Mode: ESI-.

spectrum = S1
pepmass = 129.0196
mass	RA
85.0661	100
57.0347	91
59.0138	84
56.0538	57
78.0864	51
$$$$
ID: C5H5O4-; most likely C5H6O4 as [M-H]-. No structure assigned. The spectrum may be mixed. Retention 233 s. CE 30.

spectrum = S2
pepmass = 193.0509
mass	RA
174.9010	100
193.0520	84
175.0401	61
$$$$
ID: Ion formula C10H9O4-; adduct and structure open. The spectrum may be mixed. Retention 245 s. CE 30.

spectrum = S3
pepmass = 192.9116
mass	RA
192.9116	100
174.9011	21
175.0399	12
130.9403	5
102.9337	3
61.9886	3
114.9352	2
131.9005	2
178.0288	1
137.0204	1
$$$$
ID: Likely inorganic or metal-containing ion. Estimated probability 0.80. Retention 246 s. CE 30.

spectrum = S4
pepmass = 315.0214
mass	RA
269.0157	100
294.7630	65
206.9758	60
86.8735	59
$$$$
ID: Likely inorganic or metal-containing ion. Estimated probability 0.65. Retention 255 s. CE 30.

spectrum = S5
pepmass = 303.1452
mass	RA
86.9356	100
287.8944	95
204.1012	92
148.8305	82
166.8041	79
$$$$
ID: Tentative composition C14H23O7-. A better scan would help confirm this. Some main peaks are unassigned, so the spectrum may be mixed. Retention 263 s. CE 30.

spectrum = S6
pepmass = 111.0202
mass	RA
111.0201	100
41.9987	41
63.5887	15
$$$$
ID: Ion formula C4H3N2O2-; adduct and structure open. A better scan would help confirm this. Estimated probability 0.98. Retention 270 s. CE 30.
Peak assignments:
111.0201 precursor
41.9987 CNO- (C3H3NO lost)
Structure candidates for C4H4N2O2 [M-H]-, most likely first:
0.14 Uracil, O=c1cc[nH]c(=O)[nH]1
0.86 none of these

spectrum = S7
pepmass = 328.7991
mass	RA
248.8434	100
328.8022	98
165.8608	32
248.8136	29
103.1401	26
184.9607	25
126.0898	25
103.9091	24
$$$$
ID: Likely inorganic or metal-containing ion. Estimated probability 0.65. Retention 272 s. CE 30.

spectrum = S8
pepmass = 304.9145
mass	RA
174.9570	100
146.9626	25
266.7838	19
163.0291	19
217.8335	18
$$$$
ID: Likely inorganic or metal-containing ion. Estimated probability 0.65. Retention 274 s. CE 30.

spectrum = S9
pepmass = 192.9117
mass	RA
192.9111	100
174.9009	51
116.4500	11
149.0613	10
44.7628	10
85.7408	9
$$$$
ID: Likely inorganic or metal-containing ion. A better scan would help confirm this. Estimated probability 0.78. Retention 275 s. CE 30.

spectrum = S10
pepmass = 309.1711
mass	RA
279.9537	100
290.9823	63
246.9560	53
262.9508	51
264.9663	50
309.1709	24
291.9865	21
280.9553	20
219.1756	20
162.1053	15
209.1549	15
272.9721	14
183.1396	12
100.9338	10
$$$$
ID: Tentative composition C17H25O5-. The call may need more than this one scan. Some main peaks are unassigned, so the spectrum may be mixed. The spectrum may be mixed. Retention 282 s. CE 30.

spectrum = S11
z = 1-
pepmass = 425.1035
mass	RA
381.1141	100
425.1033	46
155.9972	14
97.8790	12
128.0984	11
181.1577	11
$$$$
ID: Neutral losses: CO2 to 381.1141. Candidate ion formulas, none certain: C18H21N2O8S- (score 0.23, explains 57%). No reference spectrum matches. Retention 290 s. CE 30.

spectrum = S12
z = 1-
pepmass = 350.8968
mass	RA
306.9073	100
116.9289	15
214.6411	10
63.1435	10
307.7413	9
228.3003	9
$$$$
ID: Tentative composition C13H5Cl4O3-. What was isolated is the M+2 isotope of that ion. Retention 301 s. CE 30.

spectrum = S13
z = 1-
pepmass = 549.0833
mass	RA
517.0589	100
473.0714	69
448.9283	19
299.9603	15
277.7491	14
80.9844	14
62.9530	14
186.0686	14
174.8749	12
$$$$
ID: Ion formula C31H17O10-; adduct and structure open. A better scan would help confirm this. Retention 304 s. CE 30.

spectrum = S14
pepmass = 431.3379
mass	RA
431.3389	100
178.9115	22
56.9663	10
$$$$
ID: Tentative composition C24H47O6-. A better scan would help confirm this. Retention 306 s. CE 30.

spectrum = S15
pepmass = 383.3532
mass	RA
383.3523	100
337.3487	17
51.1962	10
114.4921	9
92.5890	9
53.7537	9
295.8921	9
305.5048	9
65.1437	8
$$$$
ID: Tentative composition C24H47O3-. A better scan would help confirm this. Retention 314 s. CE 30.

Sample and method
Acquired on: Thermo Orbitrap Exploris 120
Preparation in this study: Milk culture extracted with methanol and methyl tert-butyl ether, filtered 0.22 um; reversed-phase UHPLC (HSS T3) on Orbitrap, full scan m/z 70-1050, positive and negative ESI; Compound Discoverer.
Group: thermophile
Material: sterilized milk culture
Method: negative ion mode
Strain: isolate ER1
Treatment: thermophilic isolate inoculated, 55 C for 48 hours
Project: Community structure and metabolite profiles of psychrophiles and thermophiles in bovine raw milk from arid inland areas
